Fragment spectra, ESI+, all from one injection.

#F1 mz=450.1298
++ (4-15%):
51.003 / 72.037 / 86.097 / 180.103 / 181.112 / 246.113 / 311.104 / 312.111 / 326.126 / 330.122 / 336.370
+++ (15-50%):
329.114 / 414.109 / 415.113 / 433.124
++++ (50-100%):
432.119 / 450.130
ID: Losses from the precursor: H2O to 432.119, 2 H2O to 414.109. By mass alone: 86.097 C5H12N+. Elutes at 189 s.

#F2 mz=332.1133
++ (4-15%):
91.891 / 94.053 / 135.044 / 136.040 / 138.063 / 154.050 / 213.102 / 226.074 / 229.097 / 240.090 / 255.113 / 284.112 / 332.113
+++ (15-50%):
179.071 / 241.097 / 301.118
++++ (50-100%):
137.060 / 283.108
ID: C17H18NO6+; most likely C17H17NO6 as [M+H]+. No structure assigned. Elutes at 194 s.

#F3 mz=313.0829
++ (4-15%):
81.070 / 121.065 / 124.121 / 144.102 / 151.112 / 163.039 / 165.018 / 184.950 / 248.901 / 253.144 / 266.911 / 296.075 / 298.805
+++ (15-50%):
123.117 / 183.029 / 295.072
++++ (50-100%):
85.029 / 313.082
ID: C16H13N2O5+; most likely C16H12N2O5 as [M+H]+. No structure assigned. This scan alone may not settle the call. Estimated probability 0.74. Elutes at 195 s.
Annotated peaks: 313.082 precursor; 295.072 C16H11N2O4+; 183.029 C8H7O5+; 165.018 C8H5O4+; 163.039 C9H7O3+; 121.065 C8H9O+; 85.029 C4H5O2+
Chance of each structure for C16H12N2O5 [M+H]+: Nocarbenzoxazole A, CC(=O)Nc1cc(-c2nc3cc(C(=O)O)ccc3o2)ccc1O 11%; something else 89%

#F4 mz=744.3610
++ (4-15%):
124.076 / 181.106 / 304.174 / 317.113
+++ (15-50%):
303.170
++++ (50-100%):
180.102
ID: By mass alone: 124.076 C7H10NO+. Elutes at 199 s.

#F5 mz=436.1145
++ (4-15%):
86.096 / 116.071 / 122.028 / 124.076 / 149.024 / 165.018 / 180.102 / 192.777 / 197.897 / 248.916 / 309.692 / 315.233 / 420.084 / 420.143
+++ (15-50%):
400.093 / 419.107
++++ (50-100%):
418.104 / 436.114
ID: Losses from the precursor: H2O to 418.104, 2 H2O to 400.093. Candidate ion formulas, none certain: C22H18N3O7+ (score 0.77, explains 54%); C17H23N3NaO7S+ (score 0.11, explains 60%). If right, neutral C22H17N3O7, [M+H]+. Assuming C22H18N3O7+: fragments: 420.084 C21H14N3O7+, 418.104 C22H16N3O6+, 400.093 C22H14N3O5+, 165.018 C8H5O4+, 149.024 C8H5O3+, 124.076 C7H10NO+. Elutes at 183 s.

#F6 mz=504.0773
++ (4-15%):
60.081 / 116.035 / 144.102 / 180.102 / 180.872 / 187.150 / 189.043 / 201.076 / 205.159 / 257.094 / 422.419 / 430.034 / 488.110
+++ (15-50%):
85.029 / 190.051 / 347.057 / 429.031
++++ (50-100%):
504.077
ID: Best ion formula, uncertain: C22H19N5NaO4S2+. This ion alone may not settle the call. Elutes at 186 s.

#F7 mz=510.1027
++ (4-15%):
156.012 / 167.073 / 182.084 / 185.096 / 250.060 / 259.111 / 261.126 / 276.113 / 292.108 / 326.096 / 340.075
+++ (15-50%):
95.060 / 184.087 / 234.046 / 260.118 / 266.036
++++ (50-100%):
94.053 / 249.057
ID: By mass alone: 95.060 C5H7N2+. Candidate ion formulas, none certain: C19H21N5O10P+ (score 0.30, explains 94%). Elutes at 205 s.

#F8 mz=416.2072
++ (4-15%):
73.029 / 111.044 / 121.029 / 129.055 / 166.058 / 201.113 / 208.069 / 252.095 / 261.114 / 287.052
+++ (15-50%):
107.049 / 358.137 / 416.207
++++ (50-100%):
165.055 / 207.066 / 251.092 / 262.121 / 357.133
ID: Best ion formula, uncertain: C23H30NO6+. Estimated probability 0.55. Elutes at 181 s.
Annotated peaks: 416.207 precursor; 357.133 C20H21O6+; 251.092 C13H15O5+; 207.066 C11H11O4+; 201.113 C10H17O4+; 165.055 C9H9O3+; 129.055 C6H9O3+; 121.029 C7H5O2+; 111.044 C6H7O2+; 107.049 C7H7O+; 73.029 C3H5O2+

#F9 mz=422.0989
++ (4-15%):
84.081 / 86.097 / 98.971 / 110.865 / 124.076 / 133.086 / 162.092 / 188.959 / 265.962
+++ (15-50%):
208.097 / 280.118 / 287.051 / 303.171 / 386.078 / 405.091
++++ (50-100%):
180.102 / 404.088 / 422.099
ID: Losses from the precursor: H2O to 404.088, 2 H2O to 386.078. Candidate ion formulas, none certain: C21H16N3O7+ (score 0.79, explains 55%). If right, neutral C21H15N3O7, [M+H]+. Assuming C21H16N3O7+: main product ions: 404.088 C21H14N3O6+, 386.078 C21H12N3O5+. Elutes at 182 s.

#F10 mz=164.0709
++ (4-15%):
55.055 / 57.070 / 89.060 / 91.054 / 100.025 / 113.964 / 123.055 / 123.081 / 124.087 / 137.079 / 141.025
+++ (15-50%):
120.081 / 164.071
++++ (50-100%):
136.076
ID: The ion is C9H10NO2+. This scan alone may not settle the call. Estimated probability 0.98. Elutes at 188 s.
Annotated peaks: 164.071 precursor; 136.076 C8H10NO+; 120.081 C8H10N+; 91.054 C7H7+; 55.055 C4H7+
Chance of each structure for C9H11NO3 [M+H-H2O]+: Tyrosine, NC(Cc1ccc(O)cc1)C(=O)O 13%; something else 87%

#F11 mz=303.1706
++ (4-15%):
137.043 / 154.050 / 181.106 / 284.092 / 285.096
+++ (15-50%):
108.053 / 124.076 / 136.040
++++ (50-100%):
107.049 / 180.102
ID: C17H23N2O3+; most likely C17H22N2O3 as [M+H]+. No structure assigned. Estimated probability 0.82. Elutes at 188 s.
Annotated peaks: 180.102 C10H14NO2+; 154.050 C7H8NO3+; 136.040 C7H6NO2+; 124.076 C7H10NO+; 107.049 C7H7O+

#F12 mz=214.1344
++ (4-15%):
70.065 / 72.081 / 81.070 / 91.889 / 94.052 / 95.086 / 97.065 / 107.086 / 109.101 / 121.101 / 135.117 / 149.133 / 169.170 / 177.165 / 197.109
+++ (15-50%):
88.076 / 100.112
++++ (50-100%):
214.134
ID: Losses from the precursor: NH3 to 197.109. By mass alone: 149.133 C11H17+, 135.117 C10H15+, 121.101 C9H13+, 109.101 C8H13+, 107.086 C8H11+, 100.112 C6H14N+, 95.086 C7H11+, 81.070 C6H9+, 72.081 C4H10N+, 70.065 C4H8N+. Elutes at 181 s.

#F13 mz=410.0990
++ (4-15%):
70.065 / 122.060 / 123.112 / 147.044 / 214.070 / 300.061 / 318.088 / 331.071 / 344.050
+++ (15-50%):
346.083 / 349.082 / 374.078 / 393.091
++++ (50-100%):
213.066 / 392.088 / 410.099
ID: Losses from the precursor: H2O to 392.088, 2 H2O to 374.078, CH2O2 + H2O to 346.083. Candidate ion formulas, none certain: C18H18F2N3O4S+ (score 0.63, explains 89%); C20H16N3O7+ (score 0.36, explains 79%). If right, neutral C18H17F2N3O4S, [M+H]+. Assuming C18H18F2N3O4S+: fragment formulas: 392.088 C18H16F2N3O3S+, 374.078 C18H14F2N3O2S+, 349.082 C17H15F2N2O2S+, 346.083 C17H14F2N3OS+, 344.050 C16H11FN3O3S+, 331.071 C17H13F2N2OS+, 318.088 C16H14F2N3S+, 213.066 C12H9N2O2+, 122.060 C7H8NO+, 70.065 C4H8N+. Elutes at 205 s.

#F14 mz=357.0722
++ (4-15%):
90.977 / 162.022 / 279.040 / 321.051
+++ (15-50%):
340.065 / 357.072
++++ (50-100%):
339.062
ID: Losses from the precursor: H2O to 339.062, 2 H2O to 321.051. Candidate ion formulas, none certain: C17H13N2O7+ (score 0.80, explains 49%). If right, neutral C17H12N2O7, [M+H]+. Assuming C17H13N2O7+: fragment formulas: 339.062 C17H11N2O6+, 321.051 C17H9N2O5+. Elutes at 180 s.

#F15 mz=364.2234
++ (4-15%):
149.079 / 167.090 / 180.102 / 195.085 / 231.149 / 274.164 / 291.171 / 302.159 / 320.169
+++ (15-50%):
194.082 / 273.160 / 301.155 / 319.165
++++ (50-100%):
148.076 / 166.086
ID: Best ion formula, uncertain: C19H30N3O4+. This ion alone may not settle the call. Estimated probability 0.78. Elutes at 197 s.
Annotated peaks: 319.165 C17H23N2O4+; 301.155 C17H21N2O3+; 291.171 C16H23N2O3+; 273.160 C16H21N2O2+; 231.149 C14H19N2O+; 194.082 C10H12NO3+; 180.102 C10H14NO2+; 166.086 C9H12NO2+; 148.076 C9H10NO+

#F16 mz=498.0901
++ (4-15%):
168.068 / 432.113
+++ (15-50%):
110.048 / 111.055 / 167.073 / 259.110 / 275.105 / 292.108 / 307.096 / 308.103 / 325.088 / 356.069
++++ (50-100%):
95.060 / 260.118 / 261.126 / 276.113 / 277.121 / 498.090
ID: By mass alone: 111.055 C5H7N2O+, 95.060 C5H7N2+. Elutes at 199 s.

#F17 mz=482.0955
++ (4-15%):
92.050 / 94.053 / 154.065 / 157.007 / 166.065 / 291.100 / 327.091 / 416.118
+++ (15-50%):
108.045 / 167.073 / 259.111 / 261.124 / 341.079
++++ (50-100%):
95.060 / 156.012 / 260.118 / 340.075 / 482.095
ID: C22H20N5O4S2+; most likely C22H19N5O4S2 as [M+H]+. No structure assigned. Estimated probability 0.80. Elutes at 186 s.
Annotated peaks: 482.095 precursor; 416.118 C22H18N5O2S+; 340.075 C17H14N3O3S+; 327.091 C16H15N4O2S+; 157.007 C5H5N2O2S+; 156.012 C6H6NO2S+; 108.045 C6H6NO+; 95.060 C5H7N2+; 94.053 C5H6N2+•; 92.050 C6H6N+

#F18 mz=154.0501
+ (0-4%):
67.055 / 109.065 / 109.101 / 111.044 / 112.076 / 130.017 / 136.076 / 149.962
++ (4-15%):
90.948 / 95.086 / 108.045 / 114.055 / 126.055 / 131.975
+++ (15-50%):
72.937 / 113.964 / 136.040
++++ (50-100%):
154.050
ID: C7H8NO3+; most likely C7H7NO3 as [M+H]+. No structure assigned. Elutes at 193 s.

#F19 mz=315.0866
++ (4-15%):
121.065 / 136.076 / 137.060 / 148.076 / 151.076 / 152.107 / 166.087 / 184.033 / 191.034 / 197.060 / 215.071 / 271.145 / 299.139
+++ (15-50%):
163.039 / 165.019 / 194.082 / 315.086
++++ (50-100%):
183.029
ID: C17H15O6+; most likely C17H14O6 as [M+H]+. No structure assigned. Estimated probability 0.82. Elutes at 194 s.
Annotated peaks: 315.086 precursor; 215.071 C13H11O3+; 197.060 C13H9O2+; 191.034 C10H7O4+; 183.029 C8H7O5+; 165.019 C8H5O4+; 163.039 C9H7O3+; 151.076 C9H11O2+; 137.060 C8H9O2+; 121.065 C8H9O+

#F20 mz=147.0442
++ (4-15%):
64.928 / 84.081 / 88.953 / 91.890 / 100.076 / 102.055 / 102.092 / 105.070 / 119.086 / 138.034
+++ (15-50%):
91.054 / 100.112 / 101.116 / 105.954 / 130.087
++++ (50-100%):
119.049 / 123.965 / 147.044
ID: Losses from the precursor: CO to 119.049. By mass alone: 100.076 C5H10NO+, 91.054 C7H7+, 84.081 C5H10N+. Elutes at 202 s.

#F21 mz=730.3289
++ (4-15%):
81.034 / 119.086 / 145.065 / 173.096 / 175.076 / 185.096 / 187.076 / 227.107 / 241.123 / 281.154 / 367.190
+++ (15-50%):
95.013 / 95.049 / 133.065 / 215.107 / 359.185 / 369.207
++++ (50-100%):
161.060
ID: [M+NH4]+ of C34H48O16; a weak lead is Nomilinic acid glycoside, CC(=O)OC(CC(=O)O)C1(C)C(C(C)(C)O)CC(=O)C2(C)C1CCC(C)(C(OC1OC(CO)C(O)C(O)C1O)c1ccoc1)C21OC1C(=O)O or something close to it. Estimated probability 0.51. Elutes at 190 s.
Annotated peaks: 369.207 C23H29O4+; 367.190 C23H27O4+; 359.185 C21H27O5+; 281.154 C19H21O2+; 241.123 C16H17O2+; 227.107 C15H15O2+; 215.107 C14H15O2+; 187.076 C12H11O2+; 185.096 C13H13O+; 175.076 C11H11O2+; 173.096 C12H13O+; 161.060 C10H9O2+; 145.065 C10H9O+; 133.065 C9H9O+; 119.086 C9H11+; 95.049 C6H7O+; 95.013 C5H3O2+; 81.034 C5H5O+
Chance of each structure for C34H48O16 [M+NH4]+: Nomilinic acid glycoside, CC(=O)OC(CC(=O)O)C1(C)C(C(C)(C)O)CC(=O)C2(C)C1CCC(C)(C(OC1OC(CO)C(O)C(O)C1O)c1ccoc1)C21OC1C(=O)O 40%; something else 60%

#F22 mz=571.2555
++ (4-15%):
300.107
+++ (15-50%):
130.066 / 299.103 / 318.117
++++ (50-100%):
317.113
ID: C32H35N4O6+; most likely C32H34N4O6 as [M+H]+. No structure assigned. Estimated probability 0.81. Elutes at 206 s.
Annotated peaks: 317.113 C16H17N2O5+; 299.103 C16H15N2O4+; 130.066 C9H8N+

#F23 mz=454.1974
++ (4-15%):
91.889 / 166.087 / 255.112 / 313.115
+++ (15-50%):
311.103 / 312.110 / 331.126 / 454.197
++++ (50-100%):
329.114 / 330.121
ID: Candidate ion formulas, none certain: C24H28N3O6+ (score 0.82, explains 69%). If right, neutral C24H27N3O6, [M+H]+. Assuming C24H28N3O6+: fragments: 329.114 C17H17N2O5+, 311.103 C17H15N2O4+, 255.112 C15H15N2O2+, 166.087 C9H12NO2+. Elutes at 192 s.

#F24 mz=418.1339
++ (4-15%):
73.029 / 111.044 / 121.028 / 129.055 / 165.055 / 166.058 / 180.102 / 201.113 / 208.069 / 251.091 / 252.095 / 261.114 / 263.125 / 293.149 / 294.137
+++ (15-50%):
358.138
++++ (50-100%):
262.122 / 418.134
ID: By mass alone: 129.055 C6H9O3+, 111.044 C6H7O2+. Elutes at 179 s.

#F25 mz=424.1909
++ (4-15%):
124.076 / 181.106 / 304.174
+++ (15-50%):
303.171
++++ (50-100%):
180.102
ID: Best ion formula, uncertain: C20H30N3O5S+. This ion alone may not settle the call. Estimated probability 0.53. Elutes at 179 s.
Annotated peaks: 303.171 C17H23N2O3+; 180.102 C10H14NO2+; 124.076 C7H10NO+

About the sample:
Organism or sample type: Homo sapiens
Instrument: Q Exactive
Preparation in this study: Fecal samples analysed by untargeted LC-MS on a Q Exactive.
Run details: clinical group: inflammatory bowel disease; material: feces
Project: IBD Stool Samples Metabolomics
Repository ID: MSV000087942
